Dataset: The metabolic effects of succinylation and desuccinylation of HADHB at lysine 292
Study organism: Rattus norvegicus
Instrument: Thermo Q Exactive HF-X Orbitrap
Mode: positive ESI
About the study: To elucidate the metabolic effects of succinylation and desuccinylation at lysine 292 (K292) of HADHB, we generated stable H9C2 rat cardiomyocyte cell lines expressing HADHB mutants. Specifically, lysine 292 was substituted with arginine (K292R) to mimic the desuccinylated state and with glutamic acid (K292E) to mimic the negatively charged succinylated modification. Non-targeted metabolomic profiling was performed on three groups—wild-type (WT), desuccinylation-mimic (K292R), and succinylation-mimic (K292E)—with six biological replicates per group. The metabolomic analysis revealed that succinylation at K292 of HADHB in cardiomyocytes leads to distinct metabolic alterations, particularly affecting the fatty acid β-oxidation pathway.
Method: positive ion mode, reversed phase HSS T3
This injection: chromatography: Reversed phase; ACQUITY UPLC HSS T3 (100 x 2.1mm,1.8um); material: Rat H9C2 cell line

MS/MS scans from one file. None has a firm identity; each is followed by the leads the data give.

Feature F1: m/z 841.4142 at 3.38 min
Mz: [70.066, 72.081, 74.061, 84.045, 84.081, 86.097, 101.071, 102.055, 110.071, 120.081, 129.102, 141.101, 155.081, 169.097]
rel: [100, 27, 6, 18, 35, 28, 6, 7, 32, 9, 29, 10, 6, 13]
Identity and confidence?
Low-mass fragments fit 169.097 C8H13N2O2+, 110.071 C5H8N3+, 102.055 C4H8NO2+, 101.071 C4H9N2O+, 86.097 C5H12N+, 84.081 C5H10N+, 84.045 C4H6NO+, 74.061 C3H8NO+, 72.081 C4H10N+, 70.066 C4H8N+.

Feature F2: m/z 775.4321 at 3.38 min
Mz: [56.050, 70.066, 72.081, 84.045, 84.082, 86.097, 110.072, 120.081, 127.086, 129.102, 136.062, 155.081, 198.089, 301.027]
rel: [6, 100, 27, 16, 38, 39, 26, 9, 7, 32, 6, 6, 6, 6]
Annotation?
Low-mass fragments fit 86.097 C5H12N+, 84.082 C5H10N+, 72.081 C4H10N+, 70.066 C4H8N+, 56.050 C3H6N+.

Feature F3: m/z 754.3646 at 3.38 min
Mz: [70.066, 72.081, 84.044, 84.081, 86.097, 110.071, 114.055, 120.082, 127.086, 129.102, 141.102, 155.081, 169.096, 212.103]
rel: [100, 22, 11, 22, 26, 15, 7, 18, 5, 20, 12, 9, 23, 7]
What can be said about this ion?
Low-mass fragments fit 114.055 C5H8NO2+, 110.071 C5H8N3+, 86.097 C5H12N+, 84.081 C5H10N+, 84.044 C4H6NO+, 72.081 C4H10N+, 70.066 C4H8N+.

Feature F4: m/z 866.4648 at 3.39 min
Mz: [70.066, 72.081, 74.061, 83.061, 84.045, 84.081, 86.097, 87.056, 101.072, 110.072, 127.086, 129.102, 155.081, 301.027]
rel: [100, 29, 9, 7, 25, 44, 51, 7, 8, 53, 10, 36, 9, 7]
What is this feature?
Low-mass fragments fit 101.072 C4H9N2O+, 87.056 C3H7N2O+, 86.097 C5H12N+, 84.081 C5H10N+, 84.045 C4H6NO+, 83.061 C4H7N2+, 74.061 C3H8NO+, 72.081 C4H10N+, 70.066 C4H8N+.

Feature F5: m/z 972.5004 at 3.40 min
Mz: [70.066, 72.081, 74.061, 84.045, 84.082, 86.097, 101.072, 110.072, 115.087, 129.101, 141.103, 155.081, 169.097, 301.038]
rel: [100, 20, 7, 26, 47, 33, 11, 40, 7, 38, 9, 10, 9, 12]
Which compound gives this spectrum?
Low-mass fragments fit 115.087 C5H11N2O+, 101.072 C4H9N2O+, 86.097 C5H12N+, 84.082 C5H10N+, 84.045 C4H6NO+, 74.061 C3H8NO+, 72.081 C4H10N+, 70.066 C4H8N+.

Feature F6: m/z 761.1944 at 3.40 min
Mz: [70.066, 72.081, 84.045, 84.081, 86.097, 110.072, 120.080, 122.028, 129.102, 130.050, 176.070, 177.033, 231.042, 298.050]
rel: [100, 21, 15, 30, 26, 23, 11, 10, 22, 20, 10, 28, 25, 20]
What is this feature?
Low-mass fragments fit 130.050 C5H8NO3+, 86.097 C5H12N+, 84.081 C5H10N+, 84.045 C4H6NO+, 72.081 C4H10N+, 70.066 C4H8N+.

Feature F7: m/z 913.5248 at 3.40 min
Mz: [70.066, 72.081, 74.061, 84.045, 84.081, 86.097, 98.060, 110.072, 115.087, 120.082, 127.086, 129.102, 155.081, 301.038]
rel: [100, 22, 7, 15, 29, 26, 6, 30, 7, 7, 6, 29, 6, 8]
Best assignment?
Low-mass fragments fit 115.087 C5H11N2O+, 98.060 C5H8NO+, 86.097 C5H12N+, 84.081 C5H10N+, 84.045 C4H6NO+, 74.061 C3H8NO+, 72.081 C4H10N+, 70.066 C4H8N+.

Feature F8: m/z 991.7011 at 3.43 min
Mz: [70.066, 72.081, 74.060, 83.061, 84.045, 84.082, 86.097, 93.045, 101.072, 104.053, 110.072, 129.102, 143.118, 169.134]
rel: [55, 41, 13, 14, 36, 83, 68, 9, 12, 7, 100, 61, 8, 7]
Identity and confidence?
Low-mass fragments fit 169.134 C9H17N2O+, 143.118 C7H15N2O+, 101.072 C4H9N2O+, 93.045 C5H5N2+, 86.097 C5H12N+, 84.082 C5H10N+, 84.045 C4H6NO+, 83.061 C4H7N2+, 74.060 C3H8NO+, 72.081 C4H10N+, 70.066 C4H8N+.

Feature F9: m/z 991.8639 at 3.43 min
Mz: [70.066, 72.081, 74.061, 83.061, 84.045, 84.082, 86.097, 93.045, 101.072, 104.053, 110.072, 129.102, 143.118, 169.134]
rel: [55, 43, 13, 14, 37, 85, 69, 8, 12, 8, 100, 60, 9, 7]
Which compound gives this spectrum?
Low-mass fragments fit 169.134 C9H17N2O+, 143.118 C7H15N2O+, 101.072 C4H9N2O+, 93.045 C5H5N2+, 86.097 C5H12N+, 84.082 C5H10N+, 84.045 C4H6NO+, 83.061 C4H7N2+, 74.061 C3H8NO+, 72.081 C4H10N+, 70.066 C4H8N+.

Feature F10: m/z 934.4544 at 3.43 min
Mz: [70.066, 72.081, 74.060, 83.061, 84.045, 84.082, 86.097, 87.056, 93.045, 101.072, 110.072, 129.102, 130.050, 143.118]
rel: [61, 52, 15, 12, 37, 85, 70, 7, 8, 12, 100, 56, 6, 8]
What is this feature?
Low-mass fragments fit 143.118 C7H15N2O+, 130.050 C5H8NO3+, 101.072 C4H9N2O+, 93.045 C5H5N2+, 87.056 C3H7N2O+, 86.097 C5H12N+, 84.082 C5H10N+, 84.045 C4H6NO+, 83.061 C4H7N2+, 74.060 C3H8NO+, 72.081 C4H10N+, 70.066 C4H8N+.

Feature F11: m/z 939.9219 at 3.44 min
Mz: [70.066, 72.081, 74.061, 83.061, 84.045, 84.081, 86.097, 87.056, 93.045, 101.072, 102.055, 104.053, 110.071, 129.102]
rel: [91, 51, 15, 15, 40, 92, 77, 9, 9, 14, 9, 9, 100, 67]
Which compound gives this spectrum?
Low-mass fragments fit 110.071 C5H8N3+, 102.055 C4H8NO2+, 101.072 C4H9N2O+, 93.045 C5H5N2+, 87.056 C3H7N2O+, 86.097 C5H12N+, 84.081 C5H10N+, 84.045 C4H6NO+, 83.061 C4H7N2+, 74.061 C3H8NO+, 72.081 C4H10N+, 70.066 C4H8N+.

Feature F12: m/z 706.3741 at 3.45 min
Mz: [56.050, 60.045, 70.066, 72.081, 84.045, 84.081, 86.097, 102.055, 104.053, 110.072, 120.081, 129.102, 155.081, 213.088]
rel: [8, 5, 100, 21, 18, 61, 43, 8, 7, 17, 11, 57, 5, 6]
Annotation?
Tentative formulas, best first: C32H56N3O14+, score 0.23. Low-mass fragments fit 102.055 C4H8NO2+, 86.097 C5H12N+, 84.081 C5H10N+, 84.045 C4H6NO+, 72.081 C4H10N+, 70.066 C4H8N+, 60.045 C2H6NO+, 56.050 C3H6N+.

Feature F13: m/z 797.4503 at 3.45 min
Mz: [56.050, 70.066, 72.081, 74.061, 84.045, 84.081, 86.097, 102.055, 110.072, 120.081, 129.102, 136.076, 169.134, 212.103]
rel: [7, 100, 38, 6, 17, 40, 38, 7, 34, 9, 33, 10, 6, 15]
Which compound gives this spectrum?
Low-mass fragments fit 169.134 C9H17N2O+, 136.076 C8H10NO+, 102.055 C4H8NO2+, 86.097 C5H12N+, 84.081 C5H10N+, 84.045 C4H6NO+, 74.061 C3H8NO+, 72.081 C4H10N+, 70.066 C4H8N+, 56.050 C3H6N+.

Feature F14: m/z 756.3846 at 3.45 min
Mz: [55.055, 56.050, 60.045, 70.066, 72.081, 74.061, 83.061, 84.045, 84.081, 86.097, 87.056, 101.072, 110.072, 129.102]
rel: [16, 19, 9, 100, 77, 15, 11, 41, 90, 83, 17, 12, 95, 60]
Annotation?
Low-mass fragments fit 101.072 C4H9N2O+, 87.056 C3H7N2O+, 86.097 C5H12N+, 84.081 C5H10N+, 84.045 C4H6NO+, 83.061 C4H7N2+, 74.061 C3H8NO+, 72.081 C4H10N+, 70.066 C4H8N+, 60.045 C2H6NO+, 56.050 C3H6N+, 55.055 C4H7+.

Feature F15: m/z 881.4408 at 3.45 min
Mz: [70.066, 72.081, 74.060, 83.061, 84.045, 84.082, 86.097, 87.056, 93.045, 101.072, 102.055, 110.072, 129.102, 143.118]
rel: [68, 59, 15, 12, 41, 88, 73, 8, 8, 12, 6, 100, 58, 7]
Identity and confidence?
Low-mass fragments fit 143.118 C7H15N2O+, 102.055 C4H8NO2+, 101.072 C4H9N2O+, 93.045 C5H5N2+, 87.056 C3H7N2O+, 86.097 C5H12N+, 84.082 C5H10N+, 84.045 C4H6NO+, 83.061 C4H7N2+, 74.060 C3H8NO+, 72.081 C4H10N+, 70.066 C4H8N+.

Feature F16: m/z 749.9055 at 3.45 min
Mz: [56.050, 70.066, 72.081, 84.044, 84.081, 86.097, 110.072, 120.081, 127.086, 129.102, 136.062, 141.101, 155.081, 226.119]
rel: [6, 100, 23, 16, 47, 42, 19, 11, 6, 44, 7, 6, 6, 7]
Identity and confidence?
Low-mass fragments fit 86.097 C5H12N+, 84.081 C5H10N+, 84.044 C4H6NO+, 72.081 C4H10N+, 70.066 C4H8N+, 56.050 C3H6N+.

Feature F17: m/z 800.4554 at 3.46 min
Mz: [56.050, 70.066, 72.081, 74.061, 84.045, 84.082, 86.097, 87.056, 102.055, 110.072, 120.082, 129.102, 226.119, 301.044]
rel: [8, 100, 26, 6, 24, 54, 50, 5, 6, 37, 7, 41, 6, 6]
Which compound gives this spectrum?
Low-mass fragments fit 102.055 C4H8NO2+, 87.056 C3H7N2O+, 86.097 C5H12N+, 84.082 C5H10N+, 84.045 C4H6NO+, 74.061 C3H8NO+, 72.081 C4H10N+, 70.066 C4H8N+, 56.050 C3H6N+.

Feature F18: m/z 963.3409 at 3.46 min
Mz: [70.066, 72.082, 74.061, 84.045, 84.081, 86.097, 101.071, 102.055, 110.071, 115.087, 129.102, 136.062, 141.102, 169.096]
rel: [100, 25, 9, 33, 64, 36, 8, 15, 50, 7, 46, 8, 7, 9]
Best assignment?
Low-mass fragments fit 115.087 C5H11N2O+, 110.071 C5H8N3+, 102.055 C4H8NO2+, 101.071 C4H9N2O+, 86.097 C5H12N+, 84.081 C5H10N+, 84.045 C4H6NO+, 74.061 C3H8NO+, 72.082 C4H10N+, 70.066 C4H8N+.

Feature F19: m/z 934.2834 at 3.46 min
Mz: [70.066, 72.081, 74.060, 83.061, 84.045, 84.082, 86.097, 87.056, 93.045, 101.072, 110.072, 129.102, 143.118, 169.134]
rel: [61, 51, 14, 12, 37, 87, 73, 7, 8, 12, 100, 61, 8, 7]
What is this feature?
Low-mass fragments fit 169.134 C9H17N2O+, 143.118 C7H15N2O+, 101.072 C4H9N2O+, 93.045 C5H5N2+, 87.056 C3H7N2O+, 86.097 C5H12N+, 84.082 C5H10N+, 84.045 C4H6NO+, 83.061 C4H7N2+, 74.060 C3H8NO+, 72.081 C4H10N+, 70.066 C4H8N+.

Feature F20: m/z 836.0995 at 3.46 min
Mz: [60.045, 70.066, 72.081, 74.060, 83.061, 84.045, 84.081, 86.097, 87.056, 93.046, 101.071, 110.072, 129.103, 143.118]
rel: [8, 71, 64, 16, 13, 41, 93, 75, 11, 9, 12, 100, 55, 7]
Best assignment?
Low-mass fragments fit 101.071 C4H9N2O+, 87.056 C3H7N2O+, 86.097 C5H12N+, 84.081 C5H10N+, 84.045 C4H6NO+, 74.060 C3H8NO+, 72.081 C4H10N+, 70.066 C4H8N+, 60.045 C2H6NO+.

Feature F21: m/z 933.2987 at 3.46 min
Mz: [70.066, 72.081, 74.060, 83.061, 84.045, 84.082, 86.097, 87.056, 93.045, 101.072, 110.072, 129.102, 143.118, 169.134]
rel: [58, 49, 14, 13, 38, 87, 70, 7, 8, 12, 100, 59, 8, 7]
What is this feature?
Low-mass fragments fit 169.134 C9H17N2O+, 143.118 C7H15N2O+, 101.072 C4H9N2O+, 93.045 C5H5N2+, 87.056 C3H7N2O+, 86.097 C5H12N+, 84.082 C5H10N+, 84.045 C4H6NO+, 83.061 C4H7N2+, 74.060 C3H8NO+, 72.081 C4H10N+, 70.066 C4H8N+.

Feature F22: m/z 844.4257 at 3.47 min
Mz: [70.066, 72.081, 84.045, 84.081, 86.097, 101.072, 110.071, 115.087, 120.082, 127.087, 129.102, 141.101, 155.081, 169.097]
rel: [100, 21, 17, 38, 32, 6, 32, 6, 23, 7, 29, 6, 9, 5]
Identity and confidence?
Low-mass fragments fit 115.087 C5H11N2O+, 110.071 C5H8N3+, 101.072 C4H9N2O+, 86.097 C5H12N+, 84.081 C5H10N+, 84.045 C4H6NO+, 72.081 C4H10N+, 70.066 C4H8N+.

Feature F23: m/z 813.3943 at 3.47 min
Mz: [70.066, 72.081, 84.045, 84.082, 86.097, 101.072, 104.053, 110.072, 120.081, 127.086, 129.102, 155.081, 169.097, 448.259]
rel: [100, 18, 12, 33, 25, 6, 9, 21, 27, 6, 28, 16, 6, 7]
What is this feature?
Low-mass fragments fit 101.072 C4H9N2O+, 86.097 C5H12N+, 84.045 C4H6NO+, 72.081 C4H10N+, 70.066 C4H8N+.

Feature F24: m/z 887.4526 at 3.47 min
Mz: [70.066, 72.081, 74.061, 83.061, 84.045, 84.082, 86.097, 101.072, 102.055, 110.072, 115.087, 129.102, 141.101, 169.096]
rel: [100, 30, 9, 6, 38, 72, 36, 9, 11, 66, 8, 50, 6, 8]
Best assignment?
Low-mass fragments fit 115.087 C5H11N2O+, 102.055 C4H8NO2+, 101.072 C4H9N2O+, 86.097 C5H12N+, 83.061 C4H7N2+, 74.061 C3H8NO+, 72.081 C4H10N+, 70.066 C4H8N+.

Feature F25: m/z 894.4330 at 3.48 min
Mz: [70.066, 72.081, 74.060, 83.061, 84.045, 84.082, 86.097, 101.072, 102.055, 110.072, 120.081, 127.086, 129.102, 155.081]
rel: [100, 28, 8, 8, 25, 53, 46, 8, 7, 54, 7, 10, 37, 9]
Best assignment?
Low-mass fragments fit 102.055 C4H8NO2+, 101.072 C4H9N2O+, 86.097 C5H12N+, 84.082 C5H10N+, 84.045 C4H6NO+, 83.061 C4H7N2+, 74.060 C3H8NO+, 72.081 C4H10N+, 70.066 C4H8N+.

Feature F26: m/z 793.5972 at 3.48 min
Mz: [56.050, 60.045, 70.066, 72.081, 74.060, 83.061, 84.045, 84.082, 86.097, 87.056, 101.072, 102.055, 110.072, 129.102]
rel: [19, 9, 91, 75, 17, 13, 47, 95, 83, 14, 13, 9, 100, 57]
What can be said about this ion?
Low-mass fragments fit 102.055 C4H8NO2+, 101.072 C4H9N2O+, 87.056 C3H7N2O+, 86.097 C5H12N+, 84.082 C5H10N+, 84.045 C4H6NO+, 83.061 C4H7N2+, 74.060 C3H8NO+, 72.081 C4H10N+, 70.066 C4H8N+, 60.045 C2H6NO+.

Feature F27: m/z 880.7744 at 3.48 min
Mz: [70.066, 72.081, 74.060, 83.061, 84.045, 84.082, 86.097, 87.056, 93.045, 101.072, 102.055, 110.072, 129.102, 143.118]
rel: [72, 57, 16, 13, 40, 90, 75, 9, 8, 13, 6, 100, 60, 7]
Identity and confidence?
Low-mass fragments fit 143.118 C7H15N2O+, 102.055 C4H8NO2+, 101.072 C4H9N2O+, 93.045 C5H5N2+, 87.056 C3H7N2O+, 86.097 C5H12N+, 84.082 C5H10N+, 84.045 C4H6NO+, 83.061 C4H7N2+, 74.060 C3H8NO+, 72.081 C4H10N+, 70.066 C4H8N+.

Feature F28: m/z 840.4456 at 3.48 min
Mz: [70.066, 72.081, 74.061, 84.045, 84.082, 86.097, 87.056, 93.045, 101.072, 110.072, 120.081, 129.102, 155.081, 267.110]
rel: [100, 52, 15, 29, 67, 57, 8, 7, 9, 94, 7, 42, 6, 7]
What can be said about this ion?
Low-mass fragments fit 93.045 C5H5N2+, 87.056 C3H7N2O+, 86.097 C5H12N+, 84.082 C5H10N+, 84.045 C4H6NO+, 74.061 C3H8NO+, 72.081 C4H10N+, 70.066 C4H8N+.

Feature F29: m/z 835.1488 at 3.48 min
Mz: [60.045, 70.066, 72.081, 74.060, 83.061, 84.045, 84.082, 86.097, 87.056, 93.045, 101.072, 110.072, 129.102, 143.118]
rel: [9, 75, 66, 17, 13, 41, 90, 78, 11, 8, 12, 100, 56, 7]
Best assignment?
Low-mass fragments fit 101.072 C4H9N2O+, 93.045 C5H5N2+, 87.056 C3H7N2O+, 86.097 C5H12N+, 84.082 C5H10N+, 84.045 C4H6NO+, 83.061 C4H7N2+, 74.060 C3H8NO+, 72.081 C4H10N+, 70.066 C4H8N+, 60.045 C2H6NO+.
